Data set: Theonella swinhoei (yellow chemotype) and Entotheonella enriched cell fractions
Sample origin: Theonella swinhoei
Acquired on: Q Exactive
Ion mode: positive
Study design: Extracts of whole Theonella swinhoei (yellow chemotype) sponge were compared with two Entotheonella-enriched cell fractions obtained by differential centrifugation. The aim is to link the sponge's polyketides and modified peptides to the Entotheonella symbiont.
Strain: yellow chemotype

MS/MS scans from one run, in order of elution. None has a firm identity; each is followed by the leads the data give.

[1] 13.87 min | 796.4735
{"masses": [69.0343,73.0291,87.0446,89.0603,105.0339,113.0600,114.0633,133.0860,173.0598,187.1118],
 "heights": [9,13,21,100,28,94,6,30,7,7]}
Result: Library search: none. No formula scored well. Low-mass fragments fit 89.0603 C4H9O2+, 87.0446 C4H7O2+, 73.0291 C3H5O2+.

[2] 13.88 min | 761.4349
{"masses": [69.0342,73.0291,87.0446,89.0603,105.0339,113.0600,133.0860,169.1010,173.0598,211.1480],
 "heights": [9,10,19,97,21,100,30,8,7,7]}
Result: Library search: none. No formula scored well. Low-mass fragments fit 89.0603 C4H9O2+, 87.0446 C4H7O2+, 73.0291 C3H5O2+.

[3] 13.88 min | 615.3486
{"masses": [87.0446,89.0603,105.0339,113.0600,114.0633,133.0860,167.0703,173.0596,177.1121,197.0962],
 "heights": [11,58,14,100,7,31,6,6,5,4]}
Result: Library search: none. Candidate ion formulas, none certain: C33H52NaO9+ (90% of fragment height); C35H51O9+ (90% of fragment height). Low-mass fragments fit 89.0603 C4H9O2+, 87.0446 C4H7O2+.

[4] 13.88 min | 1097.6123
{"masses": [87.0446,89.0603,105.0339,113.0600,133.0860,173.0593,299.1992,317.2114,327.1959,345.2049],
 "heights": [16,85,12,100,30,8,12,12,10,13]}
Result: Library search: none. No formula scored well. Low-mass fragments fit 89.0603 C4H9O2+, 87.0446 C4H7O2+.

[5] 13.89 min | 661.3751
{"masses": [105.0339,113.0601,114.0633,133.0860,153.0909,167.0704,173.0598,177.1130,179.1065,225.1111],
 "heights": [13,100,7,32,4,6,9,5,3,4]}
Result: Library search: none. Candidate ion formulas, none certain: C40H53O8+ (92% of fragment height).

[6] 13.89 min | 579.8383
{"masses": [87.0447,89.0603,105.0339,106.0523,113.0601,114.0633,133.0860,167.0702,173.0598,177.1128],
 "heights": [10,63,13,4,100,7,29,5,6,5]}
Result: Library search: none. No formula scored well. Low-mass fragments fit 89.0603 C4H9O2+, 87.0447 C4H7O2+.

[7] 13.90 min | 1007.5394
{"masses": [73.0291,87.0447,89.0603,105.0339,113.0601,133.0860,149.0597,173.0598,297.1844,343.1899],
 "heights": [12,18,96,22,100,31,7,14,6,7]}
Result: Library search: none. No formula scored well. Low-mass fragments fit 89.0603 C4H9O2+, 87.0447 C4H7O2+, 73.0291 C3H5O2+.

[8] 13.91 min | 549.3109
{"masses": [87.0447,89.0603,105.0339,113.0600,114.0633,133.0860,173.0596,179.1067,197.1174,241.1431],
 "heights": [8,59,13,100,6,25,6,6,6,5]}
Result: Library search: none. Candidate ion formulas, none certain: C23H49O14+ (90% of fragment height). The first would be C23H48O14 as [M+H]+. Assuming C23H49O14+: fragment formulas: 241.1431 C13H21O4+, 197.1174 C11H17O3+, 179.1067 C11H15O2+, 113.0600 C6H9O2+, 105.0339 C7H5O+, 89.0603 C4H9O2+, 87.0447 C4H7O2+.

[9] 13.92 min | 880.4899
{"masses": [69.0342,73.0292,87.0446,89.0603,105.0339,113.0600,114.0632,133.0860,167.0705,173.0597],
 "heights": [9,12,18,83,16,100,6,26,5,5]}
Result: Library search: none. No formula scored well. Low-mass fragments fit 89.0603 C4H9O2+, 87.0446 C4H7O2+, 73.0292 C3H5O2+.

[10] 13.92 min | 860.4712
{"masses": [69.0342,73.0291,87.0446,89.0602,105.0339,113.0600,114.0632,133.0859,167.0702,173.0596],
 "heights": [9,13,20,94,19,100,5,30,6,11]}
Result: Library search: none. No formula scored well. Low-mass fragments fit 89.0602 C4H9O2+, 87.0446 C4H7O2+, 73.0291 C3H5O2+.

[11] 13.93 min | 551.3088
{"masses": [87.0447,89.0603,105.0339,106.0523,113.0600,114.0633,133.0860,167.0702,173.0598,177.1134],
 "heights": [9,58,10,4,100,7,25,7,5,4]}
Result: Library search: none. Candidate ion formulas, none certain: C26H47O12+ (89% of fragment height). Low-mass fragments fit 89.0603 C4H9O2+, 87.0447 C4H7O2+.

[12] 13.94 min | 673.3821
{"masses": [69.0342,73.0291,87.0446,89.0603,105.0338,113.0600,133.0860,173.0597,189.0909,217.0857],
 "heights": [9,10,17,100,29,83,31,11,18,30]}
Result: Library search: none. No formula scored well. Low-mass fragments fit 89.0603 C4H9O2+, 87.0446 C4H7O2+, 73.0291 C3H5O2+.

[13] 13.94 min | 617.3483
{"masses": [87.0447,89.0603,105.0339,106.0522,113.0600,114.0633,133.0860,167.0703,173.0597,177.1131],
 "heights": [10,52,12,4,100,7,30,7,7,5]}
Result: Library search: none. No formula scored well. Low-mass fragments fit 89.0603 C4H9O2+, 87.0447 C4H7O2+.

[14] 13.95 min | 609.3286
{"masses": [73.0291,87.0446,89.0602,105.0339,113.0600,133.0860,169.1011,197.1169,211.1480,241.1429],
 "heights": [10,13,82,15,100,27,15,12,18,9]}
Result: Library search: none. Candidate ion formulas, none certain: C32H49O11+ (87% of fragment height). Low-mass fragments fit 89.0602 C4H9O2+, 87.0446 C4H7O2+, 73.0291 C3H5O2+.

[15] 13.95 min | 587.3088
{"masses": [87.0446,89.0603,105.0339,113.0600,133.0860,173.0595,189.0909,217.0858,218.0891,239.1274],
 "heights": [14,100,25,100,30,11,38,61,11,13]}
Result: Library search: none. No formula scored well. Low-mass fragments fit 89.0603 C4H9O2+, 87.0446 C4H7O2+.
